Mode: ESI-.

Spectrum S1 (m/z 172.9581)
strong (>30%): 154.9476 [C2H3O4S2- (H2O lost)]
medium (5-30%): 76.9703 [CHO2S- (CH4O3S lost)] 136.9374 [C2HO3S2- (2 H2O lost)]
weak (<5%): 65.0825 127.8828 172.9592 [C2H5O5S2- precursor]
ID: Ion formula probably C2H5O5S2-. This scan alone may not settle the call. Confidence 0.70. RT 1082 s. Collision energy 77.

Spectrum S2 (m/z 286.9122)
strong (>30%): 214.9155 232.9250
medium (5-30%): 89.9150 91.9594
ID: Reads as inorganic or metal-containing ion. This scan alone may not settle the call. Confidence 0.78. RT 1085 s. Collision energy 77.

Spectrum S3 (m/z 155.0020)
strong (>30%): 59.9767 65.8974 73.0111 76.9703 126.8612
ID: Ion formula probably C3H7O5S-. RT 1086 s. Collision energy 77.

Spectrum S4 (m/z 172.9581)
strong (>30%): 154.9476 [C2H3O4S2- (H2O lost)]
medium (5-30%): 76.9702 [CHO2S- (CH4O3S lost)] 172.9582 [C2H5O5S2- precursor]
weak (<5%): 136.9361
ID: Ion formula probably C2H5O5S2-. This scan alone may not settle the call. Confidence 0.70. RT 1086 s. Collision energy 77.

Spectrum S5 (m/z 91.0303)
strong (>30%): 50.0038 [C3N- (C2H3N lost)] 91.0303 [C5H3N2- precursor]
medium (5-30%): 60.9943
ID: Likely formula C5H4N2 ([M-H]-, ion C5H3N2-). This scan alone may not settle the call. Confidence 0.92. RT 1081 s. Collision energy 77.
Ranked candidates for C5H4N2 [M-H]-: Pyrrole-2-carbonitrile, N#Cc1ccc[nH]1 0.31; 1H-pyrrole-3-carbonitrile, N#Cc1cc[nH]c1 0.05; pent-2-enedinitrile, N#CC=CCC#N 0.03; none of these 0.61

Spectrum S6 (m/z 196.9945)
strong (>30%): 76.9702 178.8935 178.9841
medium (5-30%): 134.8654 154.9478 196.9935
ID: Reads as inorganic or metal-containing ion. Confidence 0.80. RT 1082 s. Collision energy 77.

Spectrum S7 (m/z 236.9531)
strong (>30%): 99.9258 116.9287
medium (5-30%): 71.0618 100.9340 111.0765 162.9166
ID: Reads as metal adduct ion. Confidence 0.53. RT 1081 s. Collision energy 77.

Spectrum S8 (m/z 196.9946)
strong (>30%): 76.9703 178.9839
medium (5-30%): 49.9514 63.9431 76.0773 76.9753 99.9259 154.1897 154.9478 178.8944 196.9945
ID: Reads as inorganic or metal-containing ion. Confidence 0.80. RT 1086 s. Collision energy 77.

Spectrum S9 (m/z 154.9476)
strong (>30%): 154.9476 [C2H3O4S2- precursor]
medium (5-30%): 45.9777 76.9703 [CHO2S- (CH2O2S lost)] 122.9979
ID: Ion formula probably C2H3O4S2-. This scan alone may not settle the call. Confidence 0.82. The spectrum may be mixed. RT 1085 s. Collision energy 77.

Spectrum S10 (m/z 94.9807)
strong (>30%): 76.9703 [CHO2S- (H2O lost)] 94.9807 [CH3O3S- precursor]
medium (5-30%): 49.0523
ID: Composition CH3O3S-; not identified further. This scan alone may not settle the call. Confidence 0.97. RT 1083 s. Collision energy 77.
Ranked candidates for CH4O3S [M-H]-: Methanesulfonic acid, CS(=O)(=O)O 0.26; C=S(=O)(O)O 0.04; hydroperoxysulfanylmethanol, OCSOO 0.04; none of these 0.66

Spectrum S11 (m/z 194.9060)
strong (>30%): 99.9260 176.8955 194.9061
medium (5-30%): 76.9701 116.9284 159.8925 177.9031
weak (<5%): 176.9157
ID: Reads as inorganic or metal-containing ion. Confidence 0.80. RT 1082 s. Collision energy 77.

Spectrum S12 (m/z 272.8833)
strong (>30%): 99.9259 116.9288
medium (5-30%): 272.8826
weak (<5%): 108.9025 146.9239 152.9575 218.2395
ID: Reads as inorganic or metal-containing ion. Confidence 0.65. RT 1083 s. Collision energy 77.

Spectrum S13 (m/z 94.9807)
strong (>30%): 76.9702 [CHO2S- (H2O lost)] 94.9810 [CH3O3S- precursor]
medium (5-30%): 59.9670
ID: Likely formula CH4O3S ([M-H]-, ion CH3O3S-). This scan alone may not settle the call. Confidence 0.78. RT 1087 s. Collision energy 77.
Ranked candidates for CH4O3S [M-H]-: Methanesulfonic acid, CS(=O)(=O)O 0.29; C=S(=O)(O)O 0.05; hydroxymethanesulfinic acid, O=S(O)CO 0.03; none of these 0.63

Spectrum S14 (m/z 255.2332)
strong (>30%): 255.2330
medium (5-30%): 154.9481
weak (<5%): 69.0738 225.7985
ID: Composition C16H31O2-; not identified further. RT 1086 s. Collision energy 77.

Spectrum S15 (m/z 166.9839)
strong (>30%): 148.9734 [C4H5O2S2- (H2O lost)] 166.9837 [C4H7O3S2- precursor]
medium (5-30%): 76.9702 [CHO2S- (C3H6OS lost)] 98.0751
ID: Ion formula probably C4H7O3S2-. This scan alone may not settle the call. Confidence 0.76. RT 1084 s. Collision energy 77.

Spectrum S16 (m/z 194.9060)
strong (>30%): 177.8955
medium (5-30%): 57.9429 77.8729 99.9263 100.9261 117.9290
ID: Reads as inorganic or metal-containing ion. Confidence 0.80. RT 1082 s. Collision energy 77.

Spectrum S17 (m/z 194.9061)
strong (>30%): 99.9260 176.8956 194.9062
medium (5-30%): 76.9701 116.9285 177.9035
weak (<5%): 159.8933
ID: Reads as inorganic or metal-containing ion. Confidence 0.80. RT 1085 s. Collision energy 77.

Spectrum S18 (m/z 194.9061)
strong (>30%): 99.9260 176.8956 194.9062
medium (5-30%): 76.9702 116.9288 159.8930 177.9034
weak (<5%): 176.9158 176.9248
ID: Reads as inorganic or metal-containing ion. Confidence 0.80. RT 1088 s. Collision energy 77.

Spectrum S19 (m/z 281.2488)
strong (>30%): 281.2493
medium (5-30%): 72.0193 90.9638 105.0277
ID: Composition C18H33O2-; not identified further. RT 1081 s. Collision energy 77.

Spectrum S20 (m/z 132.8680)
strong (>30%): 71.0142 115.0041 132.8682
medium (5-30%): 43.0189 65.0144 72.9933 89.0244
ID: No annotation. The spectrum may be mixed. RT 1083 s. Collision energy 77.

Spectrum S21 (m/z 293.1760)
strong (>30%): 220.1470 221.1549 236.1056
medium (5-30%): 63.8825 84.9566 192.1179 197.8341 274.8817 276.8314
ID: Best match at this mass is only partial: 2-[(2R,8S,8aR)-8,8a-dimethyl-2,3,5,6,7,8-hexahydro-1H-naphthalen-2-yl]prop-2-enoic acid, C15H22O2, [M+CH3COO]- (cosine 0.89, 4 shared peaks). Candidate ion formulas, none certain: C17H25O4- (score 0.84, explains 56%). RT 1083 s. Collision energy 77.

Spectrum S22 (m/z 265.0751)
strong (>30%): 59.0140 [C2H3O2-]
medium (5-30%): 102.0103 138.8700 150.9777 221.7932 251.7577
ID: Composition C10H17O6S-; not identified further. This scan alone may not settle the call. Confidence 0.95. RT 1086 s. Collision energy 77.

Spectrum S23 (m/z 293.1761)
strong (>30%): 220.1475 221.1548 236.1064
medium (5-30%): 51.9620 120.0086 161.8025 192.1170 274.8820
ID: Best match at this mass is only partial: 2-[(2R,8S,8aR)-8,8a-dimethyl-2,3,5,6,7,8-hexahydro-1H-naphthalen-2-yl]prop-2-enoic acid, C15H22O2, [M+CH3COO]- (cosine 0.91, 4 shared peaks). Candidate ion formulas, none certain: C17H25O4- (score 0.87, explains 61%). RT 1087 s. Collision energy 77.

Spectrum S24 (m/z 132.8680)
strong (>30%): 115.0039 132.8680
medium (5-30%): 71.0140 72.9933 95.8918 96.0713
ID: No annotation. The spectrum may be mixed. RT 1086 s. Collision energy 77.

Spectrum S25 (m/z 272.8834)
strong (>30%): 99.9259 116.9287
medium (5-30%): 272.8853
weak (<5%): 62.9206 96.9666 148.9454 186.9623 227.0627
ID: Reads as inorganic or metal-containing ion. Confidence 0.65. RT 1087 s. Collision energy 77.

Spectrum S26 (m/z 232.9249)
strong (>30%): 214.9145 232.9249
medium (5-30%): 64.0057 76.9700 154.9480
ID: Reads as inorganic or metal-containing ion. Confidence 0.80. RT 1086 s. Collision energy 77.

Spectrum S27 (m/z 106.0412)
strong (>30%): 41.0146 106.0413 [C5H4N3- precursor]
medium (5-30%): 65.0146 [C3HN2- (C2H3N lost)]
weak (<5%): 99.0271
ID: Likely formula C5H5N3 ([M-H]-, ion C5H4N3-). Confidence 0.90. RT 1081 s. Collision energy 77.

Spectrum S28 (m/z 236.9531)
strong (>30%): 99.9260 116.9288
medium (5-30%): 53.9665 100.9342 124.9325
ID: Reads as inorganic or metal-containing ion. This scan alone may not settle the call. Confidence 0.78. RT 1085 s. Collision energy 77.

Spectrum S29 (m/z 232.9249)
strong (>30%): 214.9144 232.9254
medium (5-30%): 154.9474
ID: Reads as inorganic or metal-containing ion. This scan alone may not settle the call. Confidence 0.78. RT 1083 s. Collision energy 77.

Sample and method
Instrument: Thermo Orbitrap Exploris 240
Run type: pooled QC
Run details: material: Bacterial cells
Data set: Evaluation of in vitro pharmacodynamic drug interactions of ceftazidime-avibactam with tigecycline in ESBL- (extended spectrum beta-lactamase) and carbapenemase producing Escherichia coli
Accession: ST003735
